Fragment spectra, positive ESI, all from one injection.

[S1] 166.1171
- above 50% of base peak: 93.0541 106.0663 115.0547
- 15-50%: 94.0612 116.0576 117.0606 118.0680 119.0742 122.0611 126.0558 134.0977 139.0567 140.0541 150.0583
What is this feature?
By mass alone: 93.0541 C3H9O3+. Eluted at 12.1 min.

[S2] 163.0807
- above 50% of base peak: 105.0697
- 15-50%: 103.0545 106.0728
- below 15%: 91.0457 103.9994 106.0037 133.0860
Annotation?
Not annotated. Eluted at 12.5 min.

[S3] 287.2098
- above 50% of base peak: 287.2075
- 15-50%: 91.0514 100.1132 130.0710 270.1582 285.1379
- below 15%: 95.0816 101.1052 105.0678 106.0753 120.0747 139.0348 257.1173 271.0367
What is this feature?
By mass alone: 100.1132 C6H14N+. Eluted at 12.0 min.

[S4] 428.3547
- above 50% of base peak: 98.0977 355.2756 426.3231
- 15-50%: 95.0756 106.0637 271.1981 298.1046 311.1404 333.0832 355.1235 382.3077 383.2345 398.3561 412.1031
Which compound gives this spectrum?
Mass differences fit C2H6O to 382.3077. By mass alone: 98.0977 C6H12N+. Eluted at 12.1 min.

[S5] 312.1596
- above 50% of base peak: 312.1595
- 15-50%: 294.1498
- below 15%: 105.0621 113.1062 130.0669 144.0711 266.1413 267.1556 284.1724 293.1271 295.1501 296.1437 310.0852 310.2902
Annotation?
Ion formula probably C19H22NO3+. This scan alone may not settle the call. Eluted at 12.4 min.

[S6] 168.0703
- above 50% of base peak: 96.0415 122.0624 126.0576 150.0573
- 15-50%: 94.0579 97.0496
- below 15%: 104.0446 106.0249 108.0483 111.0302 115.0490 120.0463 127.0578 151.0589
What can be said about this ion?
Mass differences fit C2H2O to 126.0576, CH2O2 to 122.0624. Eluted at 12.0 min.

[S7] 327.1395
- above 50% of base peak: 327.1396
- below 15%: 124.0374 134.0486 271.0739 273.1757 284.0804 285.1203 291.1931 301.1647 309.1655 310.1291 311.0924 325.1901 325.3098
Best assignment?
Mass differences fit C4H8 to 271.0739. Eluted at 12.3 min.

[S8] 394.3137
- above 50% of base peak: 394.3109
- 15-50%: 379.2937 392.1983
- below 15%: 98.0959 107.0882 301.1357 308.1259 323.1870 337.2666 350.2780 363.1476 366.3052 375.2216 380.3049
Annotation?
By mass alone: 98.0959 C6H12N+. Eluted at 12.0 min.

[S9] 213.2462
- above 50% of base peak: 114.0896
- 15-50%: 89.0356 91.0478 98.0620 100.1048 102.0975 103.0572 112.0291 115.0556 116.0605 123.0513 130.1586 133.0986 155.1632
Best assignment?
Unassigned. Eluted at 12.5 min.

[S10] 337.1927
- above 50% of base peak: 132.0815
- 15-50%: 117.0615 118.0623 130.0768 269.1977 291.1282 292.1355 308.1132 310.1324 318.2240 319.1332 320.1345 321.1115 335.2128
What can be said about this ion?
Ion formula probably C21H25N2O2+. Much of the strong signal is not assigned to this ion. Eluted at 12.3 min.

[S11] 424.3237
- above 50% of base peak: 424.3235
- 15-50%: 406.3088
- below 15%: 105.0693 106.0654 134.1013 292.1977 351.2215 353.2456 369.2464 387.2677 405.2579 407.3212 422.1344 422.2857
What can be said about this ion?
Ion formula probably C28H42NO2+. Eluted at 12.4 min.
Peak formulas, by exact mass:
  424.3235 precursor
  407.3212 C28H41NO+•
  406.3088 C28H40NO+ loss of H2O
  353.2456 C24H33O2+ loss of C4H9N
  106.0654 C7H8N+
  105.0693 C8H9+

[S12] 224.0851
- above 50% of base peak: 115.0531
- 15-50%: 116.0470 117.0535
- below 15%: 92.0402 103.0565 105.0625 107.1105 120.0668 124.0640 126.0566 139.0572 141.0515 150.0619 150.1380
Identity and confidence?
Mass differences fit C5H8O4 to 92.0402. Eluted at 12.6 min.

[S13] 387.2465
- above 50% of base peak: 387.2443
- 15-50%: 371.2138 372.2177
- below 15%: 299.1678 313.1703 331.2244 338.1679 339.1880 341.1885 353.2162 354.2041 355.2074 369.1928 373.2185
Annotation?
C26H31N2O+; most likely C26H30N2O as [M+H]+. No structure assigned. Eluted at 12.2 min.
Peak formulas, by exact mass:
  387.2443 precursor
  372.2177 C25H28N2O+•
  371.2138 C25H27N2O+ loss of CH4
  353.2162 C26H27N+•
  341.1885 C25H25O+ loss of CH6N2
  339.1880 C24H23N2+ loss of C2H8O
  313.1703 C22H21N2+ loss of C4H10O

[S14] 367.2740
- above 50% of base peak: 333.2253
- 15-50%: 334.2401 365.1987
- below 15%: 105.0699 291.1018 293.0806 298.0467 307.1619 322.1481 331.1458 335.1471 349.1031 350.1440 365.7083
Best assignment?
By mass alone: 105.0699 C8H9+. Eluted at 12.6 min.

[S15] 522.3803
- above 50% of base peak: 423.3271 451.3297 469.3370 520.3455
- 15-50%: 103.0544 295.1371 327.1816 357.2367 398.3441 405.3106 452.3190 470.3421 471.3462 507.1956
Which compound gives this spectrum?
By mass alone: 103.0544 C8H7+. Eluted at 12.0 min.

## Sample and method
MS platform: micrOTOF-Q II
Preparation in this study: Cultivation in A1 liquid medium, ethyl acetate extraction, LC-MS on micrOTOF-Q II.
Material: culture extract
Run type: medium control
Medium: A1 liquid medium
Extract: ethyl acetate
Project: Dataset Creation from GNPS Molcular Networking - LOTE03
Tags: Marine, Bacteria
